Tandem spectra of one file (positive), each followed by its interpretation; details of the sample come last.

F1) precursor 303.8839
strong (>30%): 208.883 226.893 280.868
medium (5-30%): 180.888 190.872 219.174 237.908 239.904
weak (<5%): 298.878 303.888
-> Reads as inorganic or metal-containing ion. (p = 0.80). Observed at 298 s.

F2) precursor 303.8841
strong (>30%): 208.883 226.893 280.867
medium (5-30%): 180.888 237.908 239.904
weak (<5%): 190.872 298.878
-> Reads as inorganic or metal-containing ion. (p = 0.80). Observed at 283 s.

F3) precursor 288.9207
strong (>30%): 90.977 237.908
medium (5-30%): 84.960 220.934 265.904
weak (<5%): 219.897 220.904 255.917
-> Reads as inorganic or metal-containing ion. (p = 0.80). Observed at 286 s.

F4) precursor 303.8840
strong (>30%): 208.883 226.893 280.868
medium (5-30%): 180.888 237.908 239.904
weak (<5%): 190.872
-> Reads as inorganic or metal-containing ion. (p = 0.80). Observed at 288 s.

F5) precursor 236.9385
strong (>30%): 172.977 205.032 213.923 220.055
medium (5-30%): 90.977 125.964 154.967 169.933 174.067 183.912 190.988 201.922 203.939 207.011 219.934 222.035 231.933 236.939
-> Reads as inorganic or metal-containing ion. (p = 0.80). Observed at 294 s.

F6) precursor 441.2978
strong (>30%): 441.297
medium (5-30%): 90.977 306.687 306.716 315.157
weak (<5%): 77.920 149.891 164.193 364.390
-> Tentative composition C26H42NaO4+. This scan alone may not settle the call. Observed at 293 s.

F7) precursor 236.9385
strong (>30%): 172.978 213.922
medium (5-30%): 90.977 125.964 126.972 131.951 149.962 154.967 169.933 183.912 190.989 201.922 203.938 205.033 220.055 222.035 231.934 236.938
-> Reads as inorganic or metal-containing ion. (p = 0.80). Observed at 300 s.

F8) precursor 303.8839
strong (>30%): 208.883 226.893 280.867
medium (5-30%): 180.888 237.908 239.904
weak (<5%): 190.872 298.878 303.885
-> Reads as inorganic or metal-containing ion. (p = 0.80). Observed at 293 s.

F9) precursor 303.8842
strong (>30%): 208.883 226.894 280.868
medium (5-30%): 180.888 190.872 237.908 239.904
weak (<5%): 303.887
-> Reads as inorganic or metal-containing ion. (p = 0.80). Observed at 278 s.

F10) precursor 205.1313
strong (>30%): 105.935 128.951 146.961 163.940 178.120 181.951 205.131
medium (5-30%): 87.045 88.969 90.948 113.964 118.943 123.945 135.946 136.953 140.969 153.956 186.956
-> Reads as inorganic or metal-containing ion. This scan alone may not settle the call. (p = 0.78). Observed at 280 s.

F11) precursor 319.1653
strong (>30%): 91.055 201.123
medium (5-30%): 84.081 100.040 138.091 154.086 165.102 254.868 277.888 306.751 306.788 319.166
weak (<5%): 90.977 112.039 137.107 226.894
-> Main product ions: 201.123 C9H17N2O3+, 100.040 C4H6NO2+, 91.055 C7H7+. Tentatively Terragine B, O=C(Cc1ccccc1)N(O)CCCCCN1C(=O)CCC1=O (C17H22N2O4, [M+H]+). (p = 0.63). Observed at 285 s.
Chance of each structure for C17H22N2O4 [M+H]+: Terragine B, O=C(Cc1ccccc1)N(O)CCCCCN1C(=O)CCC1=O (0.63); not listed (0.37)

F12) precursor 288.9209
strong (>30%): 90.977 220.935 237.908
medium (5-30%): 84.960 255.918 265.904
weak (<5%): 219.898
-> Reads as inorganic or metal-containing ion. (p = 0.80). Observed at 281 s.

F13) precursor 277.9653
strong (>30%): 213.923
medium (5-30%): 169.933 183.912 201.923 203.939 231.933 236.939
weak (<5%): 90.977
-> Reads as inorganic or metal-containing ion. (p = 0.80). Observed at 277 s.

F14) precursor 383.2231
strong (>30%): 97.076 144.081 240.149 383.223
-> Tentative composition C25H27N4+. (p = 0.81). Observed at 294 s.
Chance of each structure for C25H27N4 [M]+: Cc1c(C)[n+](CCc2c[nH]c3ccccc23)cn1CCc1c[nH]c2ccccc12 (0.30); not listed (0.70)

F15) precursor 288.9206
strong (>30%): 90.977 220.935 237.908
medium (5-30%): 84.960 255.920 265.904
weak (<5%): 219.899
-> Reads as inorganic or metal-containing ion. (p = 0.80). Observed at 276 s.

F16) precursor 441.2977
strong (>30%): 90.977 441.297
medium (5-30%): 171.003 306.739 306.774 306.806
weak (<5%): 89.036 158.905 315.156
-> Tentative composition C26H42NaO4+. This scan alone may not settle the call. Observed at 282 s.

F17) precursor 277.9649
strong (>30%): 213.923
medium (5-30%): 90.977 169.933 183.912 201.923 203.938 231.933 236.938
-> Reads as inorganic or metal-containing ion. (p = 0.80). Observed at 298 s.

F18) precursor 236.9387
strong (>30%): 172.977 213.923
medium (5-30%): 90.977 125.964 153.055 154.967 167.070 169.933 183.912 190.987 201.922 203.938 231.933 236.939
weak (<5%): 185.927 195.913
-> Reads as inorganic or metal-containing ion. (p = 0.80). Observed at 278 s.

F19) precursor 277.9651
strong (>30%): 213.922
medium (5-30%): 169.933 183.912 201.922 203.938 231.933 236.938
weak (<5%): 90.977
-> Reads as inorganic or metal-containing ion. (p = 0.80). Observed at 293 s.

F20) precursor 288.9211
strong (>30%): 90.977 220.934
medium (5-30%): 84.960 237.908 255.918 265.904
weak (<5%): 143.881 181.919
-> Reads as inorganic or metal-containing ion. (p = 0.80). Observed at 301 s.

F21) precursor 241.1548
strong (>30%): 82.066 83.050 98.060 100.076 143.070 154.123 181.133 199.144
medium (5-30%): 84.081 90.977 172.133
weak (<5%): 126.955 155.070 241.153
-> Precursor loses C2H2O to 199.144, C2H4O2 to 181.133. Assigned ions: 154.123 C9H16NO+, 100.076 C5H10NO+, 83.050 C5H7O+. Tentative composition C12H21N2O3+. (p = 0.51). Observed at 283 s.

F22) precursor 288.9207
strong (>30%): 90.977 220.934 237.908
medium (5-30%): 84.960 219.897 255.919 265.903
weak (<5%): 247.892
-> Reads as inorganic or metal-containing ion. (p = 0.80). Observed at 291 s.

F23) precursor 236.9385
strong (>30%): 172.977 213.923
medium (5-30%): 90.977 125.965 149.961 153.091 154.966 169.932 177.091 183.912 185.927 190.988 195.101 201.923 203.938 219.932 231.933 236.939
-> Reads as inorganic or metal-containing ion. (p = 0.80). Observed at 289 s.

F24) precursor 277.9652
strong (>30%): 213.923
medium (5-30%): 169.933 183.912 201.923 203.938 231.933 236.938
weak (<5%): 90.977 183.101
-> Reads as inorganic or metal-containing ion. (p = 0.80). Observed at 282 s.

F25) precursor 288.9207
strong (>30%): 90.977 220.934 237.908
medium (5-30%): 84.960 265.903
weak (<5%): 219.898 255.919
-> Reads as inorganic or metal-containing ion. (p = 0.80). Observed at 296 s.

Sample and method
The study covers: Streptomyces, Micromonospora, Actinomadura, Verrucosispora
MS platform: Q Exactive
Study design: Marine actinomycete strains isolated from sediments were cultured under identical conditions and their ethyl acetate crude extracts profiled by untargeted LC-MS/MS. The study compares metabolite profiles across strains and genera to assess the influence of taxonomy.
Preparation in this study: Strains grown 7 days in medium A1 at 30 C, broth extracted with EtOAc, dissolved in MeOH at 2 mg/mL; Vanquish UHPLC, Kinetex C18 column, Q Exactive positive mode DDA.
Method: Q Exactive, C18, positive mode
Medium: medium A1
Material: bacterial culture crude extract
Strain: PTE-085
Extract: ethyl acetate
Time: 7 days
Study: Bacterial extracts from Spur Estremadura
